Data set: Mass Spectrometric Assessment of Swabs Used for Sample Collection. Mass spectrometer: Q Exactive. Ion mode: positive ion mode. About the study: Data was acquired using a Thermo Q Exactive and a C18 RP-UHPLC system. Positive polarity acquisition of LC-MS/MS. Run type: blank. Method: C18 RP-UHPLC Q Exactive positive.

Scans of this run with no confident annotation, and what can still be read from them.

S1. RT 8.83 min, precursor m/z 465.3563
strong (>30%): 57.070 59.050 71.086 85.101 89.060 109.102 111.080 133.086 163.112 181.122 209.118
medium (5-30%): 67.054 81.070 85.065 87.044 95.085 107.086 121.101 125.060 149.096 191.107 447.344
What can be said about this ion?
Likely formula C28H48O5 ([M+H]+, ion C28H49O5+). This scan alone may not settle the call.
Assigned peaks: 209.118 = C12H17O3+ | 191.107 = C12H15O2+ | 181.122 = C11H17O2+ | 163.112 = C11H15O+ | 149.096 = C10H13O+ | 125.060 = C7H9O2+ | 121.101 = C9H13+ | 111.080 = C7H11O+ | 109.102 = C8H13+ | 107.086 = C8H11+ | 95.085 = C7H11+ | 87.044 = C4H7O2+ | 85.101 = C6H13+ | 85.065 = C5H9O+ | 81.070 = C6H9+ | 71.086 = C5H11+ | 67.054 = C5H7+ | 59.050 = C3H7O+ | 57.070 = C4H9+

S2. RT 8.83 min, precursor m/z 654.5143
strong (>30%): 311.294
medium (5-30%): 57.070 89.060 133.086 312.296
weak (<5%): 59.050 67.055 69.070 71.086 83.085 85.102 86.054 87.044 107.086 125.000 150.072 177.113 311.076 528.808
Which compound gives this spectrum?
Likely CCCCCCCCCCCCCCCCCC(=O)OCCOCCOCCOCCOCCOCCOCCOCCO or a close isomer (C34H68O10, [M+NH4]+). Likely class: Fatty Acyls.
Ranked candidates for C34H68O10 [M+NH4]+: 0.73 CCCCCCCCCCCCCCCCCC(=O)OCCOCCOCCOCCOCCOCCOCCOCCO | 0.27 none of these
Assigned peaks: 311.294 = C20H39O2+ | 57.070 = C4H9+

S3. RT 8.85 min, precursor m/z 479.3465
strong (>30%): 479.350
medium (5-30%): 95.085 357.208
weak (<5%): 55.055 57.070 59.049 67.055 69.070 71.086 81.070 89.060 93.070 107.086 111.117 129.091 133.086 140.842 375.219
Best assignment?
Best ion formula, uncertain: C30H48NaO3+. This scan alone may not settle the call.
Ranked candidates for C30H48O3 [M+Na]+: 0.25 Testosterone undecanoate, CCCCCCCCCCC(=O)OC1CCC2C3CCC4=CC(=O)CCC4(C)C3CCC12C | 0.75 none of these
Assigned peaks: 479.350 = precursor | 129.091 = C7H13O2+ | 111.117 = C8H15+ | 107.086 = C8H11+ | 95.085 = C7H11+ | 93.070 = C7H9+ | 81.070 = C6H9+ | 71.086 = C5H11+ | 69.070 = C5H9+ | 67.055 = C5H7+ | 59.049 = C3H7O+ | 57.070 = C4H9+ | 55.055 = C4H7+

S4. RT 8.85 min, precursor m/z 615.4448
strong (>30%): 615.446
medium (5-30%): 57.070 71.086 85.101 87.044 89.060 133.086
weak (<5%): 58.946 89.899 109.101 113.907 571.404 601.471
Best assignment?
Best ion formula, uncertain: C32H64NaO9+.
Ranked candidates for C32H64O9 [M+Na]+: 0.10 CCCCCCCCCCCCCCCCCC(=O)OCCOCCOCCOCCOCCOCCOCCO | 0.90 none of these
Assigned peaks: 615.446 = precursor | 109.101 = C8H13+ | 87.044 = C4H7O2+ | 85.101 = C6H13+ | 71.086 = C5H11+ | 57.070 = C4H9+

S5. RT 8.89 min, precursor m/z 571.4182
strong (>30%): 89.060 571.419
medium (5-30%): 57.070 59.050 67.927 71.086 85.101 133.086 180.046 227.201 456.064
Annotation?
Likely formula C30H60O8 ([M+Na]+, ion C30H60NaO8+). Another ion of the same compound would help confirm this.
Assigned peaks: 571.419 = precursor | 227.201 = C14H27O2+ | 85.101 = C6H13+ | 71.086 = C5H11+ | 59.050 = C3H7O+ | 57.070 = C4H9+

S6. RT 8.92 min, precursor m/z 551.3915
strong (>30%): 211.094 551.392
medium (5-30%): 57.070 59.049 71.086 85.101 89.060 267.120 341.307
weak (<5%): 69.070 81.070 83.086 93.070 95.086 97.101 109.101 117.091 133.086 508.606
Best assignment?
Best ion formula, uncertain: C30H56NaO7+.
Assigned peaks: 551.392 = precursor | 267.120 = C12H20NaO5+ | 211.094 = C9H16NaO4+ | 117.091 = C6H13O2+ | 109.101 = C8H13+ | 97.101 = C7H13+ | 95.086 = C7H11+ | 93.070 = C7H9+ | 85.101 = C6H13+ | 83.086 = C6H11+ | 81.070 = C6H9+ | 71.086 = C5H11+ | 69.070 = C5H9+ | 59.049 = C3H7O+ | 57.070 = C4H9+

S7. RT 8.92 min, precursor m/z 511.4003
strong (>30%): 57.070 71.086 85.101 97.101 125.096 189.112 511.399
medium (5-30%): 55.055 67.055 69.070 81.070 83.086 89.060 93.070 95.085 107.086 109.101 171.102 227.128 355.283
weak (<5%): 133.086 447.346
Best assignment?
Best ion formula, uncertain: C30H55O6+. Likely class: Glycerolipids.
Assigned peaks: 511.399 = precursor | 447.346 = C28H47O4+ (loss of C2H8O2) | 355.283 = C21H39O4+ | 227.128 = C12H19O4+ | 189.112 = C9H17O4+ | 171.102 = C9H15O3+ | 125.096 = C8H13O+ | 109.101 = C8H13+ | 107.086 = C8H11+ | 97.101 = C7H13+ | 95.085 = C7H11+ | 93.070 = C7H9+ | 85.101 = C6H13+ | 83.086 = C6H11+ | 81.070 = C6H9+ | 71.086 = C5H11+ | 69.070 = C5H9+ | 67.055 = C5H7+ | 57.070 = C4H9+ | 55.055 = C4H7+

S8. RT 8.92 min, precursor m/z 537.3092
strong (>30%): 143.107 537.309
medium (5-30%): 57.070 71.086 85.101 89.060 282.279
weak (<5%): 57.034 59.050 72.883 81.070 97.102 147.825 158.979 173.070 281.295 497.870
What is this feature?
Best ion formula, uncertain: C31H47NaO4P+. Another ion of the same compound would help confirm this.

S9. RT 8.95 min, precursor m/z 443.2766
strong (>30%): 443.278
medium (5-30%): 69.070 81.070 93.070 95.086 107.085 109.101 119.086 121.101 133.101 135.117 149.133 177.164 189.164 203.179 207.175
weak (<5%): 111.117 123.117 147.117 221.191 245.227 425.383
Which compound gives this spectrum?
Likely formula C25H40O5 ([M+Na]+, ion C25H40NaO5+).
Assigned peaks: 443.278 = precursor | 245.227 = C18H29+ | 207.175 = C14H23O+ | 203.179 = C15H23+ | 189.164 = C14H21+ | 177.164 = C13H21+ | 149.133 = C11H17+ | 147.117 = C11H15+ | 135.117 = C10H15+ | 133.101 = C10H13+ | 123.117 = C9H15+ | 121.101 = C9H13+ | 119.086 = C9H11+ | 111.117 = C8H15+ | 109.101 = C8H13+ | 107.085 = C8H11+ | 95.086 = C7H11+ | 93.070 = C7H9+ | 81.070 = C6H9+ | 69.070 = C5H9+

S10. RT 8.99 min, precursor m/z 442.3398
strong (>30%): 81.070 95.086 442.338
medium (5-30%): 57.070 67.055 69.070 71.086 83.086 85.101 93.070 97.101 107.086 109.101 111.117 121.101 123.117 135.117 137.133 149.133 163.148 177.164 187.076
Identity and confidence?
Small ions: 163.148 C12H19+, 149.133 C11H17+, 137.133 C10H17+, 135.117 C10H15+, 123.117 C9H15+, 121.101 C9H13+, 111.117 C8H15+, 109.101 C8H13+, 107.086 C8H11+, 97.101 C7H13+, 95.086 C7H11+, 93.070 C7H9+, 85.101 C6H13+, 83.086 C6H11+, 81.070 C6H9+, 71.086 C5H11+, 69.070 C5H9+, 67.055 C5H7+, 57.070 C4H9+.

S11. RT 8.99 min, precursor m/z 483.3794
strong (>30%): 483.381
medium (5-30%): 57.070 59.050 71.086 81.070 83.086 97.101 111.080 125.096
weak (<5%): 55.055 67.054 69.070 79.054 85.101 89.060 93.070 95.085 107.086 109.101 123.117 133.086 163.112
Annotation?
Small ions: 163.112 C11H15O+, 133.086 C6H13O3+, 125.096 C8H13O+, 123.117 C9H15+, 111.080 C7H11O+, 109.101 C8H13+, 107.086 C8H11+, 97.101 C7H13+, 95.085 C7H11+, 93.070 C7H9+, 89.060 C4H9O2+, 85.101 C6H13+, 83.086 C6H11+, 81.070 C6H9+, 79.054 C6H7+, 71.086 C5H11+, 69.070 C5H9+, 67.054 C5H7+, 59.050 C3H7O+, 57.070 C4H9+, 55.055 C4H7+.

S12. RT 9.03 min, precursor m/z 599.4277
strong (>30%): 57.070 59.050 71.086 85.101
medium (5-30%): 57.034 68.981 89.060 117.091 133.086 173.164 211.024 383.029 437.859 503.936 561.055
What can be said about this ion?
Ranked ion formulas (unconfirmed): C30H64O9P+ (75% of fragment height); C35H60NaO6+ (75% of fragment height); C37H59O6+ (75% of fragment height). Top candidate: [M+H]+ of C30H63O9P. Under C30H64O9P+: fragments: 133.086 C6H13O3+, 117.091 C6H13O2+, 89.060 C4H9O2+, 85.101 C6H13+, 71.086 C5H11+, 59.050 C3H7O+, 57.070 C4H9+, 57.034 C3H5O+.

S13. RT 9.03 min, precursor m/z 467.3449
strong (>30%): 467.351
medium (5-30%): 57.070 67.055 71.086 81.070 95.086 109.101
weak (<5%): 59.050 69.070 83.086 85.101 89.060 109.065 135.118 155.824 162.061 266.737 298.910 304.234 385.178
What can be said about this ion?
Small ions: 109.101 C8H13+, 109.065 C7H9O+, 95.086 C7H11+, 89.060 C4H9O2+, 85.101 C6H13+, 83.086 C6H11+, 81.070 C6H9+, 71.086 C5H11+, 69.070 C5H9+, 67.055 C5H7+, 59.050 C3H7O+, 57.070 C4H9+.

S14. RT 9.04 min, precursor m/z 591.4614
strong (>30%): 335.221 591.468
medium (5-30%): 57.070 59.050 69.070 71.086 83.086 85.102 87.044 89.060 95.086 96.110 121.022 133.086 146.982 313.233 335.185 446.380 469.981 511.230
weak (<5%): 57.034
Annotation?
Small ions: 133.086 C6H13O3+, 95.086 C7H11+, 89.060 C4H9O2+, 87.044 C4H7O2+, 85.102 C6H13+, 83.086 C6H11+, 71.086 C5H11+, 69.070 C5H9+, 59.050 C3H7O+, 57.070 C4H9+, 57.034 C3H5O+.

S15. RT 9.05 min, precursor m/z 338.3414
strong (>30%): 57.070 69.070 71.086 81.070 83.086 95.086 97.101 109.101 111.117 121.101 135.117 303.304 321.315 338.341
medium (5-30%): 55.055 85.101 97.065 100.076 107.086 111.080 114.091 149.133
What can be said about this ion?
Likely formula C22H43NO ([M+H]+, ion C22H44NO+). Likely class: Fatty Acyls.
Assigned peaks: 338.341 = precursor | 321.315 = C22H41O+ (loss of NH3) | 303.304 = C22H39+ (loss of H2O + NH3) | 149.133 = C11H17+ | 135.117 = C10H15+ | 121.101 = C9H13+ | 114.091 = C6H12NO+ | 111.117 = C8H15+ | 111.080 = C7H11O+ | 109.101 = C8H13+ | 107.086 = C8H11+ | 100.076 = C5H10NO+ | 97.101 = C7H13+ | 97.065 = C6H9O+ | 95.086 = C7H11+ | 85.101 = C6H13+ | 83.086 = C6H11+ | 81.070 = C6H9+ | 71.086 = C5H11+ | 69.070 = C5H9+ | 57.070 = C4H9+ | 55.055 = C4H7+

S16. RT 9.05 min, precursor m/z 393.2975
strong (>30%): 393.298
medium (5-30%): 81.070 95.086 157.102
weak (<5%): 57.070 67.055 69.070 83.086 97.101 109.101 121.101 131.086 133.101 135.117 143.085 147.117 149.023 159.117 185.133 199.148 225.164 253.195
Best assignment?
Tentatively Di(2-ethylhexyl) adipate, CCCCC(CC)COC(=O)CCCCC(=O)OCC(CC)CCCC or a related isomer (C22H42O4, [M+Na]+). Likely class: Fatty Acyls. This scan alone may not settle the call.
Ranked candidates for C22H42O4 [M+Na]+: 0.36 Di(2-ethylhexyl) adipate, CCCCC(CC)COC(=O)CCCCC(=O)OCC(CC)CCCC | 0.03 Dioctyl adipate, CCCCCCCCOC(=O)CCCCC(=O)OCCCCCCCC | 0.61 none of these
Assigned peaks: 393.298 = precursor | 199.148 = C15H19+ | 185.133 = C14H17+ | 159.117 = C12H15+ | 157.102 = C12H13+ | 147.117 = C11H15+ | 143.085 = C11H11+ | 135.117 = C10H15+ | 133.101 = C10H13+ | 131.086 = C10H11+ | 121.101 = C9H13+ | 109.101 = C8H13+ | 97.101 = C7H13+ | 95.086 = C7H11+ | 83.086 = C6H11+ | 81.070 = C6H9+ | 69.070 = C5H9+ | 67.055 = C5H7+ | 57.070 = C4H9+

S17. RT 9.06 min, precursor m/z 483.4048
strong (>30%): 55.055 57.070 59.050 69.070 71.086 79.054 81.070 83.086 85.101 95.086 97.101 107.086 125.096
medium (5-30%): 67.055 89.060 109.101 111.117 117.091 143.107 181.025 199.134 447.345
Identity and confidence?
Tentatively CCCCCCCCCCCCCCCCC(=O)OCC(CO)OC(=O)CCCCCCCOC or a related isomer (C29H56O6, [M+H-H2O]+).
Assigned peaks: 199.134 = C11H19O3+ | 143.107 = C8H15O2+ | 125.096 = C8H13O+ | 117.091 = C6H13O2+ | 111.117 = C8H15+ | 109.101 = C8H13+ | 107.086 = C8H11+ | 97.101 = C7H13+ | 95.086 = C7H11+ | 85.101 = C6H13+ | 83.086 = C6H11+ | 81.070 = C6H9+ | 79.054 = C6H7+ | 71.086 = C5H11+ | 69.070 = C5H9+ | 67.055 = C5H7+ | 59.050 = C3H7O+ | 57.070 = C4H9+ | 55.055 = C4H7+

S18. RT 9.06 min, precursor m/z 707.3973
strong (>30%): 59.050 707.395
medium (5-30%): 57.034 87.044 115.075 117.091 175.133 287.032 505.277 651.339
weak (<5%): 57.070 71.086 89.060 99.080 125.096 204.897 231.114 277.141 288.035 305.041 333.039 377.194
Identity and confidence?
Small ions: 117.091 C6H13O2+, 115.075 C6H11O2+, 87.044 C4H7O2+, 59.050 C3H7O+, 57.034 C3H5O+.

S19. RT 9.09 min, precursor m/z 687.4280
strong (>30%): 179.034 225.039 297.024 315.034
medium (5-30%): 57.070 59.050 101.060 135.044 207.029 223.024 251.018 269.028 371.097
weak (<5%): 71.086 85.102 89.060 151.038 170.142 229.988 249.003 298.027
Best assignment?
Small ions: 101.060 C5H9O2+, 59.050 C3H7O+, 57.070 C4H9+.

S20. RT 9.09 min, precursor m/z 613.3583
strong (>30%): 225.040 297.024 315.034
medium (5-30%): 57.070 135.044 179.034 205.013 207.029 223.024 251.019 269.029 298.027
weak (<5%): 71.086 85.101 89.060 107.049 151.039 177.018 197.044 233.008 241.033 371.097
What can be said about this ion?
Ranked ion formulas (unconfirmed): C32H53O11+ (100% of fragment height). Top candidate: [M+H]+ of C32H52O11. Under C32H53O11+: fragments: 315.034 C12H11O10+, 297.024 C12H9O9+, 269.029 C11H9O8+, 251.019 C11H7O7+, 225.040 C10H9O6+, 223.024 C10H7O6+, 207.029 C10H7O5+, 179.034 C9H7O4+, 135.044 C8H7O2+, 71.086 C5H11+, 57.070 C4H9+.

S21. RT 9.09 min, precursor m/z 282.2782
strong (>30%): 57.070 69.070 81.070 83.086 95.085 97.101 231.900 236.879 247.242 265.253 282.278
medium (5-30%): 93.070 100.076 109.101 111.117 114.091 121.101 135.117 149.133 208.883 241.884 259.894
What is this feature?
Best ion formula, uncertain: C18H36NO+.
Assigned peaks: 282.278 = precursor | 265.253 = C18H33O+ (loss of NH3) | 247.242 = C18H31+ (loss of H2O + NH3) | 149.133 = C11H17+ | 135.117 = C10H15+ | 121.101 = C9H13+ | 114.091 = C6H12NO+ | 111.117 = C8H15+ | 109.101 = C8H13+ | 100.076 = C5H10NO+ | 97.101 = C7H13+ | 95.085 = C7H11+ | 93.070 = C7H9+ | 83.086 = C6H11+ | 81.070 = C6H9+ | 69.070 = C5H9+ | 57.070 = C4H9+

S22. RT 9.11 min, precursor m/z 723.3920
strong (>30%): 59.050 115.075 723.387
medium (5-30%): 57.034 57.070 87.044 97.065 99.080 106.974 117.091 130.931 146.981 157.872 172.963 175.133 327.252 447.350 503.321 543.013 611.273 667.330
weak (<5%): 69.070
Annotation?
Losses from the precursor: C4H8 to 667.330. Small ions: 117.091 C6H13O2+, 115.075 C6H11O2+, 99.080 C6H11O+, 97.065 C6H9O+, 87.044 C4H7O2+, 59.050 C3H7O+, 57.070 C4H9+, 57.034 C3H5O+.
